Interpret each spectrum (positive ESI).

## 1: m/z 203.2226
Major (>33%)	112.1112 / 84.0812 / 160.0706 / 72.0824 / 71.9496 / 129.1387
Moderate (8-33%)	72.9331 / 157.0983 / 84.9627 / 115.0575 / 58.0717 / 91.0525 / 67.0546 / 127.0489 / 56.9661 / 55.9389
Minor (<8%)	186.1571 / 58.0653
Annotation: Ion formula C10H27N4+; adduct and structure open. Much of the strong signal is not assigned to this ion. It comes off at 1.1 min.

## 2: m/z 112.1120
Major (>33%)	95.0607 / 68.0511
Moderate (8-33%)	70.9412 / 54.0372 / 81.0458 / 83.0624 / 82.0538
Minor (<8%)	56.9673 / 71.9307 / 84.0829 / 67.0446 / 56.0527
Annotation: Ion formula C7H14N+; adduct and structure open. May be an in-source fragment. Much of the strong signal is not assigned to this ion. It comes off at 1.1 min.

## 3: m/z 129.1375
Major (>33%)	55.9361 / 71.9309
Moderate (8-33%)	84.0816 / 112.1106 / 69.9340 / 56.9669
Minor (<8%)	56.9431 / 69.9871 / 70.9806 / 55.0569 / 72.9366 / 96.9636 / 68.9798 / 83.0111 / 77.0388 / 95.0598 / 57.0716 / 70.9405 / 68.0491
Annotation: Best ion formula, uncertain: C7H17N2+. May be an in-source fragment. Much of the strong signal is not assigned to this ion. It comes off at 1.1 min.

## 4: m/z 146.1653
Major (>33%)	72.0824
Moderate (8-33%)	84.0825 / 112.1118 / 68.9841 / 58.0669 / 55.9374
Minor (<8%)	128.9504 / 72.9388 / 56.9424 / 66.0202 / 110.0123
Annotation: Ion formula C7H20N3+; adduct and structure open. This scan alone may not settle the call. Much of the strong signal is not assigned to this ion. It comes off at 1.1 min.

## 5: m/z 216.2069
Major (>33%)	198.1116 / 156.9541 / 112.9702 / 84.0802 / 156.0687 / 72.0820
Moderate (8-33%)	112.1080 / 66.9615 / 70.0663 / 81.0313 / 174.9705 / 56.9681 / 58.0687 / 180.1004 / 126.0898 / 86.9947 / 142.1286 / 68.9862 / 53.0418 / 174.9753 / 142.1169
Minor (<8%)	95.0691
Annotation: Best ion formula, uncertain: C11H26N3O+. The call may need more than this one scan. Much of the strong signal is not assigned to this ion. It comes off at 1.1 min.

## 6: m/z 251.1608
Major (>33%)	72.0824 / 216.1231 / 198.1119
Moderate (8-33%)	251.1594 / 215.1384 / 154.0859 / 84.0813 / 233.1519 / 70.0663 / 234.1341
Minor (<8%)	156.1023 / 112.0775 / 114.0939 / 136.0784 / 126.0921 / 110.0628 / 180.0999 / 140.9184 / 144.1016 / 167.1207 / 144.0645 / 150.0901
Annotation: C10H23N2O5+; most likely C10H22N2O5 as [M+H]+. No structure assigned. It comes off at 1.2 min.
Fragment ions: 251.1594 C10H23N2O5+ (precursor) | 234.1341 C10H20NO5+ (loss of NH3) | 216.1231 C10H18NO4+ (loss of H2O + NH3) | 215.1384 C10H19N2O3+ (loss of 2 H2O) | 198.1119 C10H16NO3+ (loss of 2 H2O + NH3) | 156.1023 C8H14NO2+ (loss of C2H9NO3) | 154.0859 C8H12NO2+ (loss of C2H11NO3) | 126.0921 C7H12NO+ | 84.0813 C5H10N+ | 70.0663 C4H8N+
Candidates for C10H22N2O5 [M+H]+, with the chance of each: NCCCCNCC(=O)C(O)C(O)C(O)CO (in silico): 10% | NCCCCNCC1(O)OCC(O)C(O)C1O (in silico): 6% | NCCCCNC(C=O)C(O)C(O)C(O)CO (in silico): 4% | something else: 80%

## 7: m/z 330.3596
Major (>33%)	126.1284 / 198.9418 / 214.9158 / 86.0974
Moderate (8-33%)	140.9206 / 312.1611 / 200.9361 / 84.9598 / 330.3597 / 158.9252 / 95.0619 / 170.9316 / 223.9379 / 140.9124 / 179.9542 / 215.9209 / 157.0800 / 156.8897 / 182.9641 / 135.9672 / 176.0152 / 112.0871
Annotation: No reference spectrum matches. No confident formula. By mass alone: 126.1284 C8H16N+, 86.0974 C5H12N+. Possible markers: 86.0974 (leucine or isoleucine immonium). It comes off at 1.2 min.

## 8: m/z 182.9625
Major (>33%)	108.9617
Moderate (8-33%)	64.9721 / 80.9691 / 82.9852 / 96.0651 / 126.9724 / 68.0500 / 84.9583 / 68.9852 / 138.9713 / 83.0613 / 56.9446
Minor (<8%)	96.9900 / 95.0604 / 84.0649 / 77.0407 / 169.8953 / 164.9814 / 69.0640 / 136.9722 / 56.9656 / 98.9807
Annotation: Reads as inorganic or metal-containing ion. It comes off at 1.2 min.

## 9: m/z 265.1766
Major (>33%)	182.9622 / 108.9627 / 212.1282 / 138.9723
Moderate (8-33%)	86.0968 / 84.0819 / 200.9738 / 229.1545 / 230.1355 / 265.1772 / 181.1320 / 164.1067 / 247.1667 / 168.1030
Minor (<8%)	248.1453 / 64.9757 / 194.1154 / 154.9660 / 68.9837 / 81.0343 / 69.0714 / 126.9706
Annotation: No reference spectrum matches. No confident formula. Losses from the precursor: H2O to 247.1667. By mass alone: 86.0968 C5H12N+, 84.0819 C5H10N+. Possible markers: 86.0968 (leucine or isoleucine immonium), 84.0819 (lysine or pipecolate immonium). It comes off at 1.2 min.

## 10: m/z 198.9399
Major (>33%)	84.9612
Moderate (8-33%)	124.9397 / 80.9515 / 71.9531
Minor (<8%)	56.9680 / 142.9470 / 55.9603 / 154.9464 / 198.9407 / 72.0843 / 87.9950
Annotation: Reads as inorganic or metal-containing ion. It comes off at 1.2 min.

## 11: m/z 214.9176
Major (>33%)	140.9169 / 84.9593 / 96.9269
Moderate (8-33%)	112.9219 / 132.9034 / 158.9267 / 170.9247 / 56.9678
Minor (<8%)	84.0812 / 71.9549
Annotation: Reads as inorganic or metal-containing ion. It comes off at 1.2 min.

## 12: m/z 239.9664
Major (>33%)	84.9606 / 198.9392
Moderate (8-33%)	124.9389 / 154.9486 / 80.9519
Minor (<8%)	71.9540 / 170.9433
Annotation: Reads as inorganic or metal-containing ion. It comes off at 1.2 min.

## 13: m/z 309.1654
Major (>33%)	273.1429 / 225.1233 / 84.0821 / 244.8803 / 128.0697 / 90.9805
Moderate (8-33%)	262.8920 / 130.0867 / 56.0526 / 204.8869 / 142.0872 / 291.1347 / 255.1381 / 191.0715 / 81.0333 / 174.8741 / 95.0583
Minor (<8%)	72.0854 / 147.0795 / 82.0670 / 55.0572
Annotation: Best ion formula, uncertain: C12H25N2O7+. The call may need more than this one scan. It comes off at 1.2 min.

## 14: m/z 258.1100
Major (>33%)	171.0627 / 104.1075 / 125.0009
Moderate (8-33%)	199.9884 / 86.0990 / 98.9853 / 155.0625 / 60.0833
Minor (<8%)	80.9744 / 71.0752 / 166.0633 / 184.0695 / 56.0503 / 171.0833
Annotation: Ion formula C8H21NO6P+; adduct and structure open. Much of the strong signal is not assigned to this ion. It comes off at 1.3 min.

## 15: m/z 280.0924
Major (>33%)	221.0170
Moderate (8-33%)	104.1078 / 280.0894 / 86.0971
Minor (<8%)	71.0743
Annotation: Ion formula C8H20NNaO6P+; adduct and structure open. Another ion of the same compound would help confirm this. It comes off at 1.3 min.

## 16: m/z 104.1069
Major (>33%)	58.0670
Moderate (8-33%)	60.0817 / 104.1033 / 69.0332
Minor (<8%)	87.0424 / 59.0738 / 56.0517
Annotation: Ion formula C5H14NO+; adduct and structure open. This scan alone may not settle the call. Much of the strong signal is not assigned to this ion. It comes off at 1.3 min.

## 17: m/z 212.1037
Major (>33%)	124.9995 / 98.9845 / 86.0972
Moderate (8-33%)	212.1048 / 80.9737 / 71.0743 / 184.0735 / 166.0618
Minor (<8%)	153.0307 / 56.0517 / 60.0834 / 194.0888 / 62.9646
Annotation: C7H19NO4P+; most likely C7H19NO4P as [M]+. No structure assigned. Likely class: Organic phosphoric acids and derivatives. It comes off at 1.3 min.
Fragment ions: 212.1048 C7H19NO4P+ (precursor) | 184.0735 C5H15NO4P+ (loss of C2H4) | 153.0307 C4H10O4P+ (loss of C3H9N) | 124.9995 C2H6O4P+ (loss of C5H13N) | 98.9845 H4O4P+ | 86.0972 C5H12N+ | 80.9737 H2O3P+
Candidates for C7H19NO4P [M]+, with the chance of each: 2-[ethoxy(hydroxy)phosphoryl]oxyethyl-trimethylazanium, CCOP(=O)(O)OCC[N+](C)(C)C: 34% | something else: 66%

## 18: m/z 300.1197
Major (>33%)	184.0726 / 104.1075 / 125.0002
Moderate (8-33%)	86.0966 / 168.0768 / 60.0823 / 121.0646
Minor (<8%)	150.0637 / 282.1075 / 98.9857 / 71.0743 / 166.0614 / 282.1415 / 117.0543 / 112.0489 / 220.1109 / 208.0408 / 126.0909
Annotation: Likely the lipid LPC 2:0 (C10H22NO7P, [M+H]+). It comes off at 1.4 min.
Fragment ions: 184.0726 C5H15NO4P+ | 125.0002 C2H6O4P+ | 121.0646 C8H9O+ | 117.0543 C5H9O3+ | 104.1075 C5H14NO+ | 86.0966 C5H12N+

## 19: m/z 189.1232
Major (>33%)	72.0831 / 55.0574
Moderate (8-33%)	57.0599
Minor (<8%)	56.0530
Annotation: Best ion formula, uncertain: C8H17N2O3+. Another ion of the same compound would help confirm this. Much of the strong signal is not assigned to this ion. It comes off at 1.4 min.

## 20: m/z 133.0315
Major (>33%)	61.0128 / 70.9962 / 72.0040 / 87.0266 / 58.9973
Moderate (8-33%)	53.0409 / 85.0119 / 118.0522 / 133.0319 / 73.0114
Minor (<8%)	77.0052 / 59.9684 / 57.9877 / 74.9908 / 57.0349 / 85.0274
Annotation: C5H9O2S+; most likely C5H8O2S as [M+H]+. No structure assigned. It comes off at 1.4 min.
Fragment ions: 133.0319 C5H9O2S+ (precursor) | 87.0266 C4H7S+ (loss of CH2O2) | 85.0274 C4H5O2+ (loss of CH4S) | 85.0119 C4H5S+ (loss of CH4O2) | 77.0052 C2H5OS+ (loss of C3H4O) | 74.9908 C2H3OS+ (loss of C3H6O) | 73.0114 C3H5S+ (loss of C2H4O2) | 70.9962 C3H3S+ (loss of C2H6O2)

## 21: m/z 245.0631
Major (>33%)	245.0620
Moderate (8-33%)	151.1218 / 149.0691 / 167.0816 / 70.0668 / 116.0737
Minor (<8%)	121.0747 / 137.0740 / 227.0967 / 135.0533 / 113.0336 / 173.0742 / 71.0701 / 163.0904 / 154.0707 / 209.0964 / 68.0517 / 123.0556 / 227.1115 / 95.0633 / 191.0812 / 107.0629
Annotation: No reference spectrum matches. No confident formula. It comes off at 1.5 min.

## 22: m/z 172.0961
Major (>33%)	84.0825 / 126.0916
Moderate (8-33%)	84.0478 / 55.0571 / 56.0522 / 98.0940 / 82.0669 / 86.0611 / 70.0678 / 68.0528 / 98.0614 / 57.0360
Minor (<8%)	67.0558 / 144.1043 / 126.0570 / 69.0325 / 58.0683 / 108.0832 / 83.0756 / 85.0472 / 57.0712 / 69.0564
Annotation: Ion formula C8H14NO3+; adduct and structure open. Another ion of the same compound would help confirm this. Much of the strong signal is not assigned to this ion. It comes off at 1.5 min.

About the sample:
Source given for the study: vinegar
Instrument: Agilent 5977B,  TripleTOF5600
Material: commercial vinegar
Dataset: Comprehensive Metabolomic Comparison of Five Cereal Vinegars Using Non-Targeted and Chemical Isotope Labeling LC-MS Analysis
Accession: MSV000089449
